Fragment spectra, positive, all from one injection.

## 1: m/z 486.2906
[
1. (55.018, 4) [C3H3O+]
2. (89.060, 15) [C4H9O2+]
3. (99.044, 100) [C5H7O2+]
4. (133.086, 14) [C6H13O3+]
5. (201.834, 4)
6. (216.185, 4)
7. (274.807, 4)
]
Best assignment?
Tentatively C=CC(=O)OCCOCCOCCOCCOCCOCCOCCOCCOCCO (C21H40O11, [M+NH4]+). Class: Carboxylic acids and derivatives. RT = 204 s.
Chance of each structure for C21H40O11 [M+NH4]+: C=CC(=O)OCCOCCOCCOCCOCCOCCOCCOCCOCCO 0.65; COC=C(C)C(=O)OCCOCCOCCOCCOCCOCCOCCOCCO 0.06; something else 0.29

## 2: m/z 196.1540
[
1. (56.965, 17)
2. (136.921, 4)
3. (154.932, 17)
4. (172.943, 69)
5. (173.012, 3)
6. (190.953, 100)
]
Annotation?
Reads as inorganic or metal-containing ion. RT = 26 s

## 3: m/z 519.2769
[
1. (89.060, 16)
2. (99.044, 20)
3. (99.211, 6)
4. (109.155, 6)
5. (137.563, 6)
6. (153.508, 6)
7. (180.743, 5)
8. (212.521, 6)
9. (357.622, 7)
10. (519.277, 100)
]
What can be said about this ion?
The ion is C23H44NaO11+. Another ion of the same compound would help confirm this. RT = 240 s

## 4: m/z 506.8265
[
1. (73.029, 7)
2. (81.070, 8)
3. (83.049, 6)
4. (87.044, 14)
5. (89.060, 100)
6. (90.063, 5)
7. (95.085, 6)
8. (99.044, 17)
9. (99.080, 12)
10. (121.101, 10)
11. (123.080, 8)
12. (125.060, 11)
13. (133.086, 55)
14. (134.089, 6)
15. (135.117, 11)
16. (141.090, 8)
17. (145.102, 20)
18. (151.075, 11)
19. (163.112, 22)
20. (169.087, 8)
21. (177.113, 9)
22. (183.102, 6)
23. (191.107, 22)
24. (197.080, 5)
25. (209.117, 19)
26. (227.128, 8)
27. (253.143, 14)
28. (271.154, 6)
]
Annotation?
Low-mass fragments fit 163.112 C11H15O+, 151.075 C9H11O2+, 141.090 C8H13O2+, 135.117 C10H15+, 133.086 C6H13O3+, 125.060 C7H9O2+, 123.080 C8H11O+, 121.101 C9H13+, 99.080 C6H11O+, 99.044 C5H7O2+, 95.085 C7H11+, 89.060 C4H9O2+, 87.044 C4H7O2+, 83.049 C5H7O+, 81.070 C6H9+. RT = 266 s

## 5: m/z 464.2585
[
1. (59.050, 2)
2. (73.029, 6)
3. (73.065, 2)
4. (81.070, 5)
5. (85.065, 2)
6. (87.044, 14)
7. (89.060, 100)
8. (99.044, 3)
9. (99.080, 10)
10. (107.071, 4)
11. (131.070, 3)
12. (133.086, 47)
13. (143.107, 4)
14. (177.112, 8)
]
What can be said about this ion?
Low-mass fragments fit 133.086 C6H13O3+, 99.080 C6H11O+, 89.060 C4H9O2+, 87.044 C4H7O2+, 73.029 C3H5O2+. RT = 232 s

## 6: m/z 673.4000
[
1. (55.018, 7) [C3H3O+]
2. (73.029, 8) [C3H5O2+]
3. (81.070, 9) [C6H9+]
4. (87.044, 16) [C4H7O2+]
5. (89.060, 69) [C4H9O2+]
6. (99.044, 100) [C5H7O2+]
7. (99.080, 20) [C6H11O+]
8. (107.071, 4)
9. (117.054, 7) [C5H9O3+]
10. (130.104, 3)
11. (133.086, 43) [C6H13O3+]
12. (137.023, 3)
13. (143.107, 4) [C8H15O2+]
14. (161.082, 3)
15. (177.094, 3)
16. (177.111, 7) [C8H17O4+]
17. (181.174, 3)
18. (187.134, 4)
19. (231.122, 4)
20. (264.731, 4)
21. (376.063, 3)
22. (480.135, 4)
23. (529.989, 3)
]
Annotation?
Best ion formula, uncertain: C31H61O15+. The call may need more than this one scan. RT = 250 s.
Chance of each structure for C31H60O15 [M+H]+: O=C(O)CCCCCCCC(=O)OCCOCCOCCOCCOCCOCCOCCOCCOCCOCCOCCO (in silico) 0.14; something else 0.86

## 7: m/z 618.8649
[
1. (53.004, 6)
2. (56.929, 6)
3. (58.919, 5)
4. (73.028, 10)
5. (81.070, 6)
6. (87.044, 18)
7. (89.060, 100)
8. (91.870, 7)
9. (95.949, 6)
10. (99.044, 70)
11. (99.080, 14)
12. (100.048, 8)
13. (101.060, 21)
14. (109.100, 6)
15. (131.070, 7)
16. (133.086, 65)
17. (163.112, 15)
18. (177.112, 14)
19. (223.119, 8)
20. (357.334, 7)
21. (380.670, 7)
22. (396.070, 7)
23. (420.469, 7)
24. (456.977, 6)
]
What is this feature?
Low-mass fragments fit 163.112 C11H15O+, 133.086 C6H13O3+, 101.060 C5H9O2+, 99.080 C6H11O+, 99.044 C5H7O2+, 89.060 C4H9O2+, 87.044 C4H7O2+, 81.070 C6H9+, 73.028 C3H5O2+. RT = 273 s

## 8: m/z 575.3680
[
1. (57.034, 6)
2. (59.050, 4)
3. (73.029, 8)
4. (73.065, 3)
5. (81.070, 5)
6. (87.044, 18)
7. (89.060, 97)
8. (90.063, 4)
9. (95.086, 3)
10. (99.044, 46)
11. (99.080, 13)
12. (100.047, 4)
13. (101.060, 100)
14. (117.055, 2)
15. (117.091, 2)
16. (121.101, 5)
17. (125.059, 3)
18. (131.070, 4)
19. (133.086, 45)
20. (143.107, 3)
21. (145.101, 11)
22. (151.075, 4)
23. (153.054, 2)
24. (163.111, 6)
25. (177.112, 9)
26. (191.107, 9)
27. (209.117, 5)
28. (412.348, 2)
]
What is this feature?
Formula candidates: C32H51N2O7+ (92% of fragment height). Low-mass fragments fit 163.111 C11H15O+, 145.101 C11H13+, 133.086 C6H13O3+, 101.060 C5H9O2+, 99.080 C6H11O+, 99.044 C5H7O2+, 89.060 C4H9O2+, 87.044 C4H7O2+, 81.070 C6H9+, 73.029 C3H5O2+, 57.034 C3H5O+. RT = 269 s

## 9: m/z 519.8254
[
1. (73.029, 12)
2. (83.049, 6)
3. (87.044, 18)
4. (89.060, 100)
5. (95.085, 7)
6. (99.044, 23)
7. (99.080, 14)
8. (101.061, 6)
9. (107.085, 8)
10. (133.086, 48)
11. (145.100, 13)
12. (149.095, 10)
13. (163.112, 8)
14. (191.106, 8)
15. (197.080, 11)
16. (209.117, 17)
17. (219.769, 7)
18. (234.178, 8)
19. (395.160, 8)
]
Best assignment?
Low-mass fragments fit 163.112 C11H15O+, 133.086 C6H13O3+, 107.085 C8H11+, 99.080 C6H11O+, 99.044 C5H7O2+, 95.085 C7H11+, 89.060 C4H9O2+, 87.044 C4H7O2+, 83.049 C5H7O+, 73.029 C3H5O2+. RT = 266 s

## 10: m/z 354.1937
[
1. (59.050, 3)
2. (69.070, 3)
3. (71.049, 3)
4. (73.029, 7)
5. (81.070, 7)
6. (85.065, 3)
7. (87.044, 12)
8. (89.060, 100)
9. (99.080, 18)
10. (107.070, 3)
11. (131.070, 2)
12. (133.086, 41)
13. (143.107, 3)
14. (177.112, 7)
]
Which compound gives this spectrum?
Formula candidates: C15H32NO6S+ (97% of fragment height). Assuming C15H32NO6S+: main product ions: 177.112 C8H17O4+, 133.086 C6H13O3+, 99.080 C6H11O+, 89.060 C4H9O2+, 87.044 C4H7O2+, 81.070 C6H9+, 73.029 C3H5O2+. RT = 216 s

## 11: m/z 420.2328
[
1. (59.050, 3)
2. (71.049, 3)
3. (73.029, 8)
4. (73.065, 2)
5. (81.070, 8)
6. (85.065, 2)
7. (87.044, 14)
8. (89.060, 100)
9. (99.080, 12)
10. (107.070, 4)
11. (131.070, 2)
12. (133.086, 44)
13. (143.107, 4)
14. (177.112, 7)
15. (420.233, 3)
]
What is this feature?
Formula candidates: C20H39NO4PS+ (93% of fragment height). Low-mass fragments fit 133.086 C6H13O3+, 99.080 C6H11O+, 89.060 C4H9O2+, 87.044 C4H7O2+, 81.070 C6H9+, 73.029 C3H5O2+. RT = 227 s

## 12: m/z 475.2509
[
1. (72.001, 5)
2. (87.002, 5)
3. (89.060, 32) [C4H9O2+]
4. (99.044, 20) [C5H7O2+]
5. (133.086, 12) [C6H13O3+]
6. (172.869, 6)
7. (213.905, 5)
8. (242.813, 5)
9. (382.026, 5)
10. (390.806, 5)
11. (475.252, 100) [precursor]
]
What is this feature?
C21H40NaO10+; most likely C21H40O10 as [M+Na]+. No structure assigned. Another ion of the same compound would help confirm this. RT = 235 s

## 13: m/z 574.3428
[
1. (67.038, 3)
2. (89.060, 19) [C4H9O2+]
3. (99.044, 100) [C5H7O2+]
4. (105.906, 4)
5. (133.086, 10) [C6H13O3+]
6. (245.235, 4)
7. (260.895, 4)
]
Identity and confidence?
Likely C=CC(=O)OCCOCCOCCOCCOCCOCCOCCOCCOCCOCCOCCO (C25H48O13, [M+NH4]+). Class: Carboxylic acids and derivatives. RT = 213 s.
Chance of each structure for C25H48O13 [M+NH4]+: C=CC(=O)OCCOCCOCCOCCOCCOCCOCCOCCOCCOCCOCCO 0.73; something else 0.27

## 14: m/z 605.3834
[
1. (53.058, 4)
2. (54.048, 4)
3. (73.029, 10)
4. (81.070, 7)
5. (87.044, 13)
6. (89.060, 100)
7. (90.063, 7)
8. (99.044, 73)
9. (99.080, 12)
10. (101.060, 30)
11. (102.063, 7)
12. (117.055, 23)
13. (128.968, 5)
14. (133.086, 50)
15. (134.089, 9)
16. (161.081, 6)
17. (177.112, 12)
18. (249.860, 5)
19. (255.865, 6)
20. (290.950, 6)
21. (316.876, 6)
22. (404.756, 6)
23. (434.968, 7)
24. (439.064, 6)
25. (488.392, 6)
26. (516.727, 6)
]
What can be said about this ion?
Low-mass fragments fit 161.081 C7H13O4+, 133.086 C6H13O3+, 117.055 C5H9O3+, 101.060 C5H9O2+, 99.080 C6H11O+, 99.044 C5H7O2+, 89.060 C4H9O2+, 87.044 C4H7O2+, 81.070 C6H9+, 73.029 C3H5O2+. RT = 246 s

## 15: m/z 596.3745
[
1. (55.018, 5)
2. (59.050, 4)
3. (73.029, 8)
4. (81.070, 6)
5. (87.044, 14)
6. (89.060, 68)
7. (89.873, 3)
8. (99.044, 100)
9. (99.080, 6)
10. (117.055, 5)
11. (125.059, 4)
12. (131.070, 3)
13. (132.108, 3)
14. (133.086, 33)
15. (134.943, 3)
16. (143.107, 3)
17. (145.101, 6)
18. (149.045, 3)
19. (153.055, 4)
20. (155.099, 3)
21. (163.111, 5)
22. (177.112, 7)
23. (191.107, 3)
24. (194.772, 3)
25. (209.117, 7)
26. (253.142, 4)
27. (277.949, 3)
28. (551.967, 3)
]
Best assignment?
Low-mass fragments fit 145.101 C11H13+, 133.086 C6H13O3+, 99.080 C6H11O+, 99.044 C5H7O2+, 89.060 C4H9O2+, 87.044 C4H7O2+, 81.070 C6H9+, 73.029 C3H5O2+. RT = 270 s

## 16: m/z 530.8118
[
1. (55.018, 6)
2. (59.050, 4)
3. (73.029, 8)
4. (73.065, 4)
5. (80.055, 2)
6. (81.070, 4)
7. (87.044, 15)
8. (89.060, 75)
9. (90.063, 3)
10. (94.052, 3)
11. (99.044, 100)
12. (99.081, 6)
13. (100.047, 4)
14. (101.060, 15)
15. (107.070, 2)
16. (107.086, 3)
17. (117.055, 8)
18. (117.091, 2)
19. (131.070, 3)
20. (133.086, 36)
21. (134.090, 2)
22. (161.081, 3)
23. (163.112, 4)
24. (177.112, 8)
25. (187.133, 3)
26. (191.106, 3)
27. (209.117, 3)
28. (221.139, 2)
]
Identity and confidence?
Low-mass fragments fit 133.086 C6H13O3+, 117.055 C5H9O3+, 101.060 C5H9O2+, 99.081 C6H11O+, 99.044 C5H7O2+, 89.060 C4H9O2+, 87.044 C4H7O2+, 73.029 C3H5O2+. RT = 268 s

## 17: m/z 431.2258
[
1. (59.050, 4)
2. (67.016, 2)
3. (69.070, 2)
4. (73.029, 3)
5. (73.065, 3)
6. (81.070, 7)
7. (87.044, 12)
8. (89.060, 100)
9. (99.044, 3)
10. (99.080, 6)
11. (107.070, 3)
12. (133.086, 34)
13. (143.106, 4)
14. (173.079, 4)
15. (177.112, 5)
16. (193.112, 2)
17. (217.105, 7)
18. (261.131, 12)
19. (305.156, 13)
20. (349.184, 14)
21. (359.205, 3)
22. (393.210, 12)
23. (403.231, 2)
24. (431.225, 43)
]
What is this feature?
Low-mass fragments fit 133.086 C6H13O3+, 99.080 C6H11O+, 89.060 C4H9O2+, 87.044 C4H7O2+, 81.070 C6H9+. RT = 228 s

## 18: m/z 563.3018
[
1. (72.950, 5)
2. (83.086, 4) [C6H11+]
3. (87.044, 7) [C4H7O2+]
4. (89.060, 60) [C4H9O2+]
5. (98.003, 5)
6. (122.132, 5)
7. (133.086, 23) [C6H13O3+]
8. (281.871, 5)
9. (439.903, 6)
10. (542.544, 6)
11. (563.303, 100) [precursor]
]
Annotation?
C25H48NaO12+; most likely C25H48O12 as [M+Na]+. No structure assigned. Another ion of the same compound would help confirm this. RT = 239 s

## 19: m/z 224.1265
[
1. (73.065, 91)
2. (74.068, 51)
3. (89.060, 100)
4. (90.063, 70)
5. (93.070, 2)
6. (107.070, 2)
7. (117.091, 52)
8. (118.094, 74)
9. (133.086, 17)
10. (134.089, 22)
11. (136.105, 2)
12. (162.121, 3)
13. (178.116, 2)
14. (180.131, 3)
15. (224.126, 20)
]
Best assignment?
Low-mass fragments fit 133.086 C6H13O3+, 117.091 C6H13O2+, 89.060 C4H9O2+, 73.065 C4H9O+. RT = 137 s

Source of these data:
Source given for the study: environmental samples
Acquired on: Q Exactive
Method: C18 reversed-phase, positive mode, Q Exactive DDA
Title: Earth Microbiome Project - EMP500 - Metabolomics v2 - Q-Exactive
